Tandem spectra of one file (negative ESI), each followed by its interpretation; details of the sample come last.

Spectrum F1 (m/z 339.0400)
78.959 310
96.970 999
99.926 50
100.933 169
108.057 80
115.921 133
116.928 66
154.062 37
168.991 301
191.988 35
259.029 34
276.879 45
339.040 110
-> Reads as inorganic or metal-containing ion. (p = 0.80) The spectrum may be mixed. Eluted at 9.7 min. Energy setting: 40.

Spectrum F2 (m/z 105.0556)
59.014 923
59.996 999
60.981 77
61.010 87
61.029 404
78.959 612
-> Composition C4H9O3-; not identified further. Much of the strong signal is not assigned to this ion. Eluted at 9.6 min. Energy setting: 40.

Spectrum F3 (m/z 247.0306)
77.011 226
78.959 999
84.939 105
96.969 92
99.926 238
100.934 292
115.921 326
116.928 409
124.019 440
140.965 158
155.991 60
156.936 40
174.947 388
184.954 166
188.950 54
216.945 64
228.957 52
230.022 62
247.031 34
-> Reads as inorganic or metal-containing ion. (p = 0.80) The spectrum may be mixed. Eluted at 9.7 min. Energy setting: 40.

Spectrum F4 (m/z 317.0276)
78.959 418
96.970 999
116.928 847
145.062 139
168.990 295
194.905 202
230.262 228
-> Likely formula C8H15O11P ([M-H]-, ion C8H14O11P-). (p = 0.74). Eluted at 9.7 min. Energy setting: 40.
Structure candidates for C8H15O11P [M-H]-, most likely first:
- 3-deoxy-8-O-phosphono-manno-oct-2-ulosonic acid, O=C(O)C(=O)CC(O)C(O)C(O)C(O)COP(=O)(O)O: 0.35
- 3-deoxy-manno-oct-2-ulopyranosonic acid 4-phosphate, O=C(O)C1(O)CC(OP(=O)(O)O)C(O)C(C(O)CO)O1: 0.05
- 3-deoxy-manno-2-octulosonic acid 8-phosphate, O=C(O)C1(O)CC(O)C(O)C(C(O)COP(=O)(O)O)O1: 0.05
- something else: 0.55
Peaks:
- 168.990 C3H6O6P-
- 96.970 H2O4P-
- 78.959 O3P-

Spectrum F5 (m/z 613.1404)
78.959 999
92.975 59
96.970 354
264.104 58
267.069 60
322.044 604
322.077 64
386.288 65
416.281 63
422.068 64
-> [M-H]- of C20H31N4O16P, probably CMP-N-acetyl-beta-neuraminate, CC(=O)NC1C(O)CC(OP(=O)(O)OCC2OC(n3ccc(N)nc3=O)C(O)C2O)(C(=O)O)OC1C(O)C(O)CO. Class: Pyrimidine nucleotides. (p = 0.75). Eluted at 9.7 min. Energy setting: 40.
Structure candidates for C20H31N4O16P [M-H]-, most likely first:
- CMP-N-acetyl-beta-neuraminate, CC(=O)NC1C(O)CC(OP(=O)(O)OCC2OC(n3ccc(N)nc3=O)C(O)C2O)(C(=O)O)OC1C(O)C(O)CO: 0.75
- something else: 0.25
Peaks:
- 422.068 C13H16N3O13-
- 322.077 C11H16NO10-
- 322.044 C9H13N3O8P- from *OP(=O)(O)OCC1OC(n2ccc(N)nc2=O)C(O)C1O
- 96.970 H2O4P- dihydrogen phosphate
- 92.975 CH2O3P-
- 78.959 O3P- metaphosphate

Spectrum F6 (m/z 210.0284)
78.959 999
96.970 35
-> [M-H]- of C4H10N3O5P, probably Phosphocreatine, CN(CC(=O)O)C(=N)NP(=O)(O)O. (p = 0.75). Eluted at 9.7 min. Energy setting: 40.
Structure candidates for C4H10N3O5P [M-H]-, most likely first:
- Phosphocreatine, CN(CC(=O)O)C(=N)NP(=O)(O)O: 0.75
- something else: 0.25
Peaks:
- 78.959 O3P- metaphosphate

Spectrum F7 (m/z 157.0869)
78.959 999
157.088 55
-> Likely formula C8H14O3 ([M-H]-, ion C8H13O3-). The spectrum may be mixed. Eluted at 9.7 min. Energy setting: 40.

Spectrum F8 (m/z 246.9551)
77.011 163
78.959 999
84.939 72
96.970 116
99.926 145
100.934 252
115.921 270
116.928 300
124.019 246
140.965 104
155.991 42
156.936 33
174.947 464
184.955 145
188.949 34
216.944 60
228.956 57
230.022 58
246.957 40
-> Reads as inorganic or metal-containing ion. (p = 0.80) The spectrum may be mixed. Eluted at 9.7 min. Energy setting: 40.

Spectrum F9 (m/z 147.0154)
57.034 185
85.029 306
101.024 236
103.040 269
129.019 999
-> Not annotated. The spectrum may be mixed. Eluted at 9.7 min. Energy setting: 40.

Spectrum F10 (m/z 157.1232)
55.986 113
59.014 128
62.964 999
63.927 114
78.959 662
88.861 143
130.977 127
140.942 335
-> Likely formula C9H18O2 ([M-H]-, ion C9H17O2-). Much of the strong signal is not assigned to this ion. Eluted at 9.6 min. Energy setting: 40.

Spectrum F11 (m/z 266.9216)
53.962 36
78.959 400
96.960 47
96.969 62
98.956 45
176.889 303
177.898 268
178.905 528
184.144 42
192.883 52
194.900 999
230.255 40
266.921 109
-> Reads as inorganic or metal-containing ion. (p = 0.80). Eluted at 9.7 min. Energy setting: 40.

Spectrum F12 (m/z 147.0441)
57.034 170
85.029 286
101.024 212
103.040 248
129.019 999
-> Unknown. The spectrum may be mixed. Eluted at 9.7 min. Energy setting: 40.

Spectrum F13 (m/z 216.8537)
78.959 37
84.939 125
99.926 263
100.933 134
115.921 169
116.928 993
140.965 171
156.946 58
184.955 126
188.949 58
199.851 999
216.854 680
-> Reads as inorganic or metal-containing ion. (p = 0.80). Eluted at 9.7 min. Energy setting: 40.

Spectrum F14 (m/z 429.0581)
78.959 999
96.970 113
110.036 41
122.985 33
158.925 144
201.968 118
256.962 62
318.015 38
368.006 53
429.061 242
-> [M-H]- of C11H20N4O10P2; a weak lead is NCCOP(=O)(O)OP(=O)(O)OCC1OC(n2ccc(N)nc2=O)CC1O or something close to it. Class: Pyrimidine nucleotides. (p = 0.52). Eluted at 9.7 min. Energy setting: 40.
Structure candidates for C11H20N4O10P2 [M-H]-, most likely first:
- NCCOP(=O)(O)OP(=O)(O)OCC1OC(n2ccc(N)nc2=O)CC1O: 0.39
- NCCOP(=O)(O)OP(=O)(O)OCC1CC(O)C(n2ccc(N)nc2=O)O1 (in silico): 0.03
- something else: 0.58
Peaks:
- 429.061 C11H19N4O10P2- precursor
- 368.006 C9H12N3O9P2- (loss of C2H7NO)
- 256.962 C5H7O8P2-
- 201.968 C2H6NO6P2-
- 110.036 C4H4N3O-
- 96.970 H2O4P-
- 78.959 O3P-

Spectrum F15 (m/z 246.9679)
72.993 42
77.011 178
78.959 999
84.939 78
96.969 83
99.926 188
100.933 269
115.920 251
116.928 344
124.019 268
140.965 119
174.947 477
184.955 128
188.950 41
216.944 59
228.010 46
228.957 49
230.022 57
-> Reads as inorganic or metal-containing ion. (p = 0.80) The spectrum may be mixed. Eluted at 9.7 min. Energy setting: 40.

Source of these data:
Acquired on: Thermo Q Exactive HF-X Orbitrap
Study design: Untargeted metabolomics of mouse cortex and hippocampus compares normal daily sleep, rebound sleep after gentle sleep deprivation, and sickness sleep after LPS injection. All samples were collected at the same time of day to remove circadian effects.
Run type: pooled QC
Method: data-dependent MS/MS, negative mode
Sample: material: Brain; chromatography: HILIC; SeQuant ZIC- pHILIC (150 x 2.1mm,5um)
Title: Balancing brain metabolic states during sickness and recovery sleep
